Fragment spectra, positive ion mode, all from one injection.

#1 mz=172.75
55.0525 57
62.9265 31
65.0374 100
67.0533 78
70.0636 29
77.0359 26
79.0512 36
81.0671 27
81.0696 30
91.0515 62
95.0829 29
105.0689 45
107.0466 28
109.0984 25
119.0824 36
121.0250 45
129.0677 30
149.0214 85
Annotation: Unknown. Eluted at 11.4 min.

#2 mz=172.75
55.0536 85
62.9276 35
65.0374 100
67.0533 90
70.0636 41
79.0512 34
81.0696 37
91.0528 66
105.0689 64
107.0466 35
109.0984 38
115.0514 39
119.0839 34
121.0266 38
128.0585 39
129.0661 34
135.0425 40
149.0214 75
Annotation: No confident match or formula. Eluted at 11.3 min.

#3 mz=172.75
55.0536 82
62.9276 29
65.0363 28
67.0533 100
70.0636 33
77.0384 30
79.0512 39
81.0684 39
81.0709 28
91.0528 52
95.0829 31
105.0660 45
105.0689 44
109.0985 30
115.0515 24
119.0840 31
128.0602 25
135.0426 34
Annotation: No confident match or formula. Eluted at 11.2 min.

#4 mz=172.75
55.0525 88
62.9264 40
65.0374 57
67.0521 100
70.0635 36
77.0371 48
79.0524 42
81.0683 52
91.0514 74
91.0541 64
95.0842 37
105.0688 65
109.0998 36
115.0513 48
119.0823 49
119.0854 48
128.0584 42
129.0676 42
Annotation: Not annotated. Eluted at 11.3 min.

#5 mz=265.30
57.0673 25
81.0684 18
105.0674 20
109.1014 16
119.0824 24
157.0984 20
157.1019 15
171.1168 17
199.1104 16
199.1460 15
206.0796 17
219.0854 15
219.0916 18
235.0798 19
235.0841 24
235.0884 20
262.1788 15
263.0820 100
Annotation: Unassigned. Eluted at 11.3 min.

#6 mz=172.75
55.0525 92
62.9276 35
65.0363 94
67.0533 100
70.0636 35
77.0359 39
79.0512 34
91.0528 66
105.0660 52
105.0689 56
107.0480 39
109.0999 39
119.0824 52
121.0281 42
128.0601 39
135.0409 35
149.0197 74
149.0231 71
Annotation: Unknown. Eluted at 11.3 min.

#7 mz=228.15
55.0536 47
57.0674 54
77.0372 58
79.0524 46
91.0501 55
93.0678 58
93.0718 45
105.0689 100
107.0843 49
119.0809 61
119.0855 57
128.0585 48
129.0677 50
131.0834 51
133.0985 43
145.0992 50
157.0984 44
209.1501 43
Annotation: Low-mass fragments fit 119.0855 C9H11+. Eluted at 11.3 min.

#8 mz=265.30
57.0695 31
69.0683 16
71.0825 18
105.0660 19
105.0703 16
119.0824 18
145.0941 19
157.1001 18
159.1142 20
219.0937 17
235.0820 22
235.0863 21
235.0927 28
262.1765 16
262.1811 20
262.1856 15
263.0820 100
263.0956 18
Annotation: Low-mass fragments fit 57.0695 C4H9+. Eluted at 11.3 min.

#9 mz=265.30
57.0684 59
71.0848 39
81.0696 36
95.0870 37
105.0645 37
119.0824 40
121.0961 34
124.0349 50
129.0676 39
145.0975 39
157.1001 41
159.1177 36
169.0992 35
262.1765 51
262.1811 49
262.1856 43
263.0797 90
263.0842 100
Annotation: Not annotated. Eluted at 11.3 min.

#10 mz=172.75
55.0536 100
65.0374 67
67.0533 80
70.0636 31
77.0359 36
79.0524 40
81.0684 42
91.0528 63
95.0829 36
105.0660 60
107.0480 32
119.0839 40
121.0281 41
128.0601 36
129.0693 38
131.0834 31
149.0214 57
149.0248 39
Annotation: Unassigned. Eluted at 11.3 min.

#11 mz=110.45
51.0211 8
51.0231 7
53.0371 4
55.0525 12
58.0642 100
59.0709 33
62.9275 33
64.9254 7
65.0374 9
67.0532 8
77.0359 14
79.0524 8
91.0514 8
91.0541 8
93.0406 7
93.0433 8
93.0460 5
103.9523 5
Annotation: Not annotated. Eluted at 11.3 min.

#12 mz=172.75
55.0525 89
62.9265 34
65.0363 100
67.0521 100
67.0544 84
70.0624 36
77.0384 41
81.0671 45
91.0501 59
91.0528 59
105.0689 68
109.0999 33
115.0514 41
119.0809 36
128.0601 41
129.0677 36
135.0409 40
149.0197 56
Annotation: No confident match or formula. Eluted at 11.3 min.

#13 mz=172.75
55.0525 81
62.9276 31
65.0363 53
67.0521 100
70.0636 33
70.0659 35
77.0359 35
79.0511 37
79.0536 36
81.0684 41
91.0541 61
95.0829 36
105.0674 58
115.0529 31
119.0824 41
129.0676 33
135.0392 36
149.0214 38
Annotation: Not annotated. Eluted at 11.3 min.

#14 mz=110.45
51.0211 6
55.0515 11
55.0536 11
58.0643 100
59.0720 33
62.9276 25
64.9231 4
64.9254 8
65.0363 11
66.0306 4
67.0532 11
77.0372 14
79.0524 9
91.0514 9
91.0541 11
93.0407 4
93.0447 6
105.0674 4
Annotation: No annotation. Eluted at 11.3 min.

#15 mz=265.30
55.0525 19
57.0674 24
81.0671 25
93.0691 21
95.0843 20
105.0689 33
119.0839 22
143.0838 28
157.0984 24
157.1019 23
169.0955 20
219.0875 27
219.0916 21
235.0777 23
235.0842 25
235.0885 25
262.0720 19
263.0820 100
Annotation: Unassigned. Eluted at 11.3 min.

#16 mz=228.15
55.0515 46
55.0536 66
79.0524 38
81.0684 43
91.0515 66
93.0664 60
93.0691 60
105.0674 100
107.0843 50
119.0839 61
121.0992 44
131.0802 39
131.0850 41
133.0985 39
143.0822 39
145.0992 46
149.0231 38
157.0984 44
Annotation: No annotation. Eluted at 11.3 min.

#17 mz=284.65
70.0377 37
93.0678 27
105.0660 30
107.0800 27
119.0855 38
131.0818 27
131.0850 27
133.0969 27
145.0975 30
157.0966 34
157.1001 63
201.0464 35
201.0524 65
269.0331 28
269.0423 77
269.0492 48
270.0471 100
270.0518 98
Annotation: Not annotated. Eluted at 11.3 min.

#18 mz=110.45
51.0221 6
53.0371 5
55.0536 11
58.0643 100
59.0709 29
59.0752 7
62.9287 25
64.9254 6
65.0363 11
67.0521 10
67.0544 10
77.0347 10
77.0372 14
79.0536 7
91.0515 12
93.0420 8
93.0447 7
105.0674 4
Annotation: Not annotated. Eluted at 11.3 min.

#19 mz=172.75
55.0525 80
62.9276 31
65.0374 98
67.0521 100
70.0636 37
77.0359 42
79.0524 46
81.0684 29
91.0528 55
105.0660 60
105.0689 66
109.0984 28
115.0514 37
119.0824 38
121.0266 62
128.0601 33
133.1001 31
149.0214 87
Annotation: No confident match or formula. Eluted at 11.3 min.

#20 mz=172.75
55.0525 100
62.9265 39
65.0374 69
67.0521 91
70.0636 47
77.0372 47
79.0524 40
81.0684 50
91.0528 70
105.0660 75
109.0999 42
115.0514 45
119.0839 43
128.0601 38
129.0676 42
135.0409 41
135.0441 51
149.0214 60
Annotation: Not annotated. Eluted at 11.3 min.

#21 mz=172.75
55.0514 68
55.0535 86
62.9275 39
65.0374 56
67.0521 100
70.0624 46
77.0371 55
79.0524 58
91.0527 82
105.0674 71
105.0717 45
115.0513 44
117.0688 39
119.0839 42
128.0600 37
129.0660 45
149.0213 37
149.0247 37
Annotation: Unassigned. Eluted at 11.3 min.

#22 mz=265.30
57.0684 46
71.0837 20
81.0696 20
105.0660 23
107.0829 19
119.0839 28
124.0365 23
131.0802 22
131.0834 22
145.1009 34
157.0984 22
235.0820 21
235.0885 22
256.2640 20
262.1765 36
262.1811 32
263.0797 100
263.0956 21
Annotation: Unknown. Eluted at 11.3 min.

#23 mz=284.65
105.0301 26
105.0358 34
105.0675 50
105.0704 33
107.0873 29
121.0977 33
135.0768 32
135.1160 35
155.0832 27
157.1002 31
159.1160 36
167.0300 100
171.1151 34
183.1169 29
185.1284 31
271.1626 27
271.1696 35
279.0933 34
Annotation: Unassigned. Eluted at 11.2 min.

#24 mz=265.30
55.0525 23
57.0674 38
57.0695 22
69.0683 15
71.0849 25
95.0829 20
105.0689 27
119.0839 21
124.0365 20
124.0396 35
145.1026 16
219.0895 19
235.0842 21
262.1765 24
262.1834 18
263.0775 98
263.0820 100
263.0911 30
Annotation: Low-mass fragments fit 57.0695 C4H9+. Eluted at 11.3 min.

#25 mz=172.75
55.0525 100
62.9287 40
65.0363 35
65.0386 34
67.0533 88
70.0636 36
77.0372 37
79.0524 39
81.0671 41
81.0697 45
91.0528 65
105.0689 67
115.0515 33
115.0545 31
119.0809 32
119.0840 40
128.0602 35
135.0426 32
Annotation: No confident match or formula. Eluted at 11.2 min.

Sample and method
Species named by the depositors: Water
Sample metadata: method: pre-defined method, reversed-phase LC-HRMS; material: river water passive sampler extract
